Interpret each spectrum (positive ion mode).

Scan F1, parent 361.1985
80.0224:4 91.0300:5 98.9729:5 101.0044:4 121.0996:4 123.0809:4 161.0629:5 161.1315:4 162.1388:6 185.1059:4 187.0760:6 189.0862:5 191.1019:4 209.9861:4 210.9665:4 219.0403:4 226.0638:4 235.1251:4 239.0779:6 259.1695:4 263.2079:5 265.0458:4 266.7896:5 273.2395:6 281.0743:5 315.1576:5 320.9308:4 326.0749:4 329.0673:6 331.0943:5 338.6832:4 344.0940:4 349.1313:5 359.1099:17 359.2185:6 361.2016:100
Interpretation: Low-mass fragments fit 123.0809 C8H11O+. It comes off at 7.8 min.

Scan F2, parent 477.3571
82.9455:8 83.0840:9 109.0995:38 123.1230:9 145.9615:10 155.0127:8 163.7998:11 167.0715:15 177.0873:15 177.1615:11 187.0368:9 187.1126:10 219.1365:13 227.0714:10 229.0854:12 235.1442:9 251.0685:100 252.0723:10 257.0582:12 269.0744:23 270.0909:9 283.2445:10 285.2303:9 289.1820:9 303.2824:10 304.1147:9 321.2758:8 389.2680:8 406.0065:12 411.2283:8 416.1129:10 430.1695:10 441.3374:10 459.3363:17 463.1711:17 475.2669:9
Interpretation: Ion formula probably C29H49O5+. Some main peaks are unassigned, so the spectrum may be mixed. It comes off at 8.0 min.

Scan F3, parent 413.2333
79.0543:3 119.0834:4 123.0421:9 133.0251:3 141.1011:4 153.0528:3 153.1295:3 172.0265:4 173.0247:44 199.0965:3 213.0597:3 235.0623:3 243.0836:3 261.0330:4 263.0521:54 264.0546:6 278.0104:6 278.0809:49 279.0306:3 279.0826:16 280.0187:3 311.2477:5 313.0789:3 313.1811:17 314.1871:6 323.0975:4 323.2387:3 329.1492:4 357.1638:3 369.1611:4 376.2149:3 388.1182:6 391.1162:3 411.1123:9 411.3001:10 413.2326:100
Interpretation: Low-mass fragments fit 79.0543 C6H7+. It comes off at 8.7 min.

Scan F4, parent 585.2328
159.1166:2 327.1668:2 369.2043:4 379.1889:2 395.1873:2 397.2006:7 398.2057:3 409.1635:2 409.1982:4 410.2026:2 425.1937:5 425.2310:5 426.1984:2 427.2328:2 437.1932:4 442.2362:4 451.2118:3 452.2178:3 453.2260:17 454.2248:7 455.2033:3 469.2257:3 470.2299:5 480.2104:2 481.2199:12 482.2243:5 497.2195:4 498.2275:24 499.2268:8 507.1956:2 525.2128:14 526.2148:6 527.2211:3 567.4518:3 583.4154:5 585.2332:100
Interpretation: Precursor loses C2H4O2 to 525.2128, C6H8O6 to 409.1982. Low-mass fragments fit 159.1166 C12H15+. It comes off at 9.4 min.

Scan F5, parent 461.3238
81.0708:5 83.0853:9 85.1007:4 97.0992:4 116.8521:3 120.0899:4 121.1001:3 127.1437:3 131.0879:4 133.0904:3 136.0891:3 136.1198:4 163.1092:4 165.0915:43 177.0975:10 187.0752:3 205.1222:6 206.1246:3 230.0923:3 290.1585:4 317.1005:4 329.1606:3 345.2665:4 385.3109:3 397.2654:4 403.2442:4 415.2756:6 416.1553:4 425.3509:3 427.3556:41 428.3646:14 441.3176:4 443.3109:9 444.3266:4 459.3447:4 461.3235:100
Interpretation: Low-mass fragments fit 165.0915 C10H13O2+, 85.1007 C6H13+, 83.0853 C6H11+. It comes off at 9.8 min.

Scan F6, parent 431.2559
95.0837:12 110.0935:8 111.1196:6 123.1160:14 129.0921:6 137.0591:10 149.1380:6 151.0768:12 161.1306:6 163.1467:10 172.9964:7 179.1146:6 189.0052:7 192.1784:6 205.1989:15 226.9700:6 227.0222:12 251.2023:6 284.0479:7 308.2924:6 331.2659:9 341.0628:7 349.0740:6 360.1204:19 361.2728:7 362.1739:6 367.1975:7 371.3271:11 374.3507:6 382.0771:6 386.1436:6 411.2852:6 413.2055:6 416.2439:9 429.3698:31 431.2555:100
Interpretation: Low-mass fragments fit 123.1160 C9H15+. It comes off at 9.9 min.

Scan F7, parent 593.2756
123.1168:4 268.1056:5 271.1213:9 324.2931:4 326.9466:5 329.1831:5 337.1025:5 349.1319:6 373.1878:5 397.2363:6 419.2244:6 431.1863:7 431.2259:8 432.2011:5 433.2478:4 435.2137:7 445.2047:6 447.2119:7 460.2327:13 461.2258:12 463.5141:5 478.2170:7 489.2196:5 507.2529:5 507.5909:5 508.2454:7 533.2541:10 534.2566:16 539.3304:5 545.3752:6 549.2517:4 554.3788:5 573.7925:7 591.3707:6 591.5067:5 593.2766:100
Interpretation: Precursor loses C2H4O2 to 533.2541. Low-mass fragments fit 123.1168 C9H15+. It comes off at 10.7 min.

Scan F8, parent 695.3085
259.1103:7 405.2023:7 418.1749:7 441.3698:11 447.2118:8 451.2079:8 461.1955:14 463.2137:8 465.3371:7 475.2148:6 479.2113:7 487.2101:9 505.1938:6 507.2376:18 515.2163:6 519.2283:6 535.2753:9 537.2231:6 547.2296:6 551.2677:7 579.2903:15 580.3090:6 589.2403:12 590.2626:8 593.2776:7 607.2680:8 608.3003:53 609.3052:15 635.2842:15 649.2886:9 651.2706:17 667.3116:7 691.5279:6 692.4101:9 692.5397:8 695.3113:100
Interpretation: Precursor loses CO to 667.3116, C2H4O2 to 635.2842. It comes off at 10.7 min.

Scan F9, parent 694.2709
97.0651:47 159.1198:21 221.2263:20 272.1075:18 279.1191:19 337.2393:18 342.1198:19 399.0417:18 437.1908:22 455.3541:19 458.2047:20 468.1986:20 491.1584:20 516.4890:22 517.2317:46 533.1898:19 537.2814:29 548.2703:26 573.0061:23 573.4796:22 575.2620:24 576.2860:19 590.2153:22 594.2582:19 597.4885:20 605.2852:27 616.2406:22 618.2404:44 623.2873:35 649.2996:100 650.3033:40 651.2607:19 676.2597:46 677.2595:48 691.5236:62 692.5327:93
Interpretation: Precursor loses H2O to 676.2597. Low-mass fragments fit 97.0651 C6H9O+. It comes off at 10.9 min.

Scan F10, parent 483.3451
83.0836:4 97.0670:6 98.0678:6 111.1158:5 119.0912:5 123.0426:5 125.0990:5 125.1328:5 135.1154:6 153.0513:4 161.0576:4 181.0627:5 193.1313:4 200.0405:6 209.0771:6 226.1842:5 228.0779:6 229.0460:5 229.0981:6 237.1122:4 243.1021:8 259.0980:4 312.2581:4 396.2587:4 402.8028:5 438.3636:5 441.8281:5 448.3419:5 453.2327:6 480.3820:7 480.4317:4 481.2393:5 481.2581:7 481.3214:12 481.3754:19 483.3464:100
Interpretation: Ion formula probably C29H48NaO4+. This scan alone may not settle the call. It comes off at 11.3 min.

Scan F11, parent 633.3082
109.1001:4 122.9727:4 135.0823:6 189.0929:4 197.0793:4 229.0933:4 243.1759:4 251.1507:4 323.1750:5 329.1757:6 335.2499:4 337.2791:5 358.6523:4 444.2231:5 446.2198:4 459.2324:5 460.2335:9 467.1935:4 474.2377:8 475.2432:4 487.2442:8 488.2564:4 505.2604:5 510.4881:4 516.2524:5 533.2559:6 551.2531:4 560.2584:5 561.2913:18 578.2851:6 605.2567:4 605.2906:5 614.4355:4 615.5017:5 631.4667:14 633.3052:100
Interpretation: No annotation. It comes off at 11.4 min.

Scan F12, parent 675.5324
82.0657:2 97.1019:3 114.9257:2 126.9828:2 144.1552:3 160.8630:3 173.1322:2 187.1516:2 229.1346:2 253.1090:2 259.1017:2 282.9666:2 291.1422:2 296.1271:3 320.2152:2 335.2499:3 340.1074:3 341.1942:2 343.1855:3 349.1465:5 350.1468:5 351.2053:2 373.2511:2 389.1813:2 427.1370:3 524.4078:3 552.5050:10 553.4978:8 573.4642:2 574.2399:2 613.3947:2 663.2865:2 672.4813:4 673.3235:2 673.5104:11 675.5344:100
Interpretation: Low-mass fragments fit 173.1322 C13H17+, 82.0657 C5H8N+. It comes off at 11.7 min.

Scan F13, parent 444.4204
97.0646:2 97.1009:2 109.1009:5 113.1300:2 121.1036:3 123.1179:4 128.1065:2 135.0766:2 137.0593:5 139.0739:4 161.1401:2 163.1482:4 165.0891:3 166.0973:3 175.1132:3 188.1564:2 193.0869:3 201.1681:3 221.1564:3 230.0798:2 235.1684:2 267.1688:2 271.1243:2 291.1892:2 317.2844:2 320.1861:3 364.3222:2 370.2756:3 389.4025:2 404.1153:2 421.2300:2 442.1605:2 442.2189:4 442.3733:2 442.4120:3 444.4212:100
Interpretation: Ion formula probably C30H54NO+. It comes off at 12.1 min.

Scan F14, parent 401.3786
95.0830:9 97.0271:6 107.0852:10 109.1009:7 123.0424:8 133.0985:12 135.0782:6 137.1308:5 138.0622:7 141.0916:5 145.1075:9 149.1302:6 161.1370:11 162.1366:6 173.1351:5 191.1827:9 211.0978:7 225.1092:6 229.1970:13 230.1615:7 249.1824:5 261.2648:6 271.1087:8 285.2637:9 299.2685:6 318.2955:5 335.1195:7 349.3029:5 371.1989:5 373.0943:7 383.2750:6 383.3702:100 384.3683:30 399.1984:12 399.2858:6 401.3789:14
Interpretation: Composition C28H49O+; not identified further. This scan alone may not settle the call. It comes off at 12.4 min.

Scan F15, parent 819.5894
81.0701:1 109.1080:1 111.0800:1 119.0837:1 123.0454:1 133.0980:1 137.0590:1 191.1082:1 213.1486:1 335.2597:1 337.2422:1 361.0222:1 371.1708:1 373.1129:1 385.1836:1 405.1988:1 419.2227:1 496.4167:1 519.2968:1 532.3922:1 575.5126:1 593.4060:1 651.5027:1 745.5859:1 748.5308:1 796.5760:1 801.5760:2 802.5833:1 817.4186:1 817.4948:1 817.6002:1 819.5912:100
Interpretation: Ion formula probably C50H79N2O7+. It comes off at 12.5 min.
Peak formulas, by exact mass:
  81.0701 = C6H9+
  111.0800 = C7H11O+
  133.0980 = C5H13N2O2+
  137.0590 = C8H9O2+
  213.1486 = C12H21O3+
  335.2597 = C24H33N+•
  371.1708 = C21H25NO5+•
  385.1836 = C29H23N+•
  419.2227 = C27H31O4+
  496.4167 = C33H54NO2+
  519.2968 = C32H41NO5+•
  532.3922 = C36H52O3+•
  575.5126 = C36H67N2O3+
  593.4060 = C37H55NO5+•
  651.5027 = C45H65NO2+•
  745.5859 = C48H77N2O4+
  748.5308 = C50H70NO4+
  801.5760 = C50H77N2O6+
  802.5833 = C50H78N2O6+•
  819.5912 = precursor

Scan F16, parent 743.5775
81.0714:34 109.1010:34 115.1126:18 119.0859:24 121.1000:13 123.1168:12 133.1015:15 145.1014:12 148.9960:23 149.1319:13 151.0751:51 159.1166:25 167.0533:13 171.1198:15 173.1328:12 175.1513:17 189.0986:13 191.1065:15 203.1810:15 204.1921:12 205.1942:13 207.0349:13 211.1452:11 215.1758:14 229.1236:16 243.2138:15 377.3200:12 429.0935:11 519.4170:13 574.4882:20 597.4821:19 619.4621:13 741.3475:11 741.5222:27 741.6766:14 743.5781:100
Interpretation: Low-mass fragments fit 173.1328 C13H17+, 159.1166 C12H15+, 149.1319 C11H17+, 145.1014 C11H13+, 133.1015 C10H13+, 123.1168 C9H15+, 119.0859 C9H11+, 109.1010 C8H13+. It comes off at 12.5 min.

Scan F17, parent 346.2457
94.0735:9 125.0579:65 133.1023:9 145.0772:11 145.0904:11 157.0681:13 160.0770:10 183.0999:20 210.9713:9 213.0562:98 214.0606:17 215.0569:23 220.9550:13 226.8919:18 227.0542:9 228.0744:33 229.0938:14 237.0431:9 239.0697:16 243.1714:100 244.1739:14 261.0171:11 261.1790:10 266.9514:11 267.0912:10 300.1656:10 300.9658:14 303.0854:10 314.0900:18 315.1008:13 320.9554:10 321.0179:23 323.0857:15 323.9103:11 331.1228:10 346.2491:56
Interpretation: Ion formula probably C22H33O3+. The selected precursor is its M+1 isotope peak. It comes off at 15.0 min.

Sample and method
Organism: Citrus sinensis
Mass spectrometer: maXis 4G
Study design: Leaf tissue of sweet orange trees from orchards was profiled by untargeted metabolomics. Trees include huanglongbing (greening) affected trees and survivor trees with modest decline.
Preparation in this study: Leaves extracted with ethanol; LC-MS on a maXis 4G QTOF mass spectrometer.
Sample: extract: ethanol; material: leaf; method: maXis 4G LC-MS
Title: UCR citrus survivor study orchard samples 2018
Keywords: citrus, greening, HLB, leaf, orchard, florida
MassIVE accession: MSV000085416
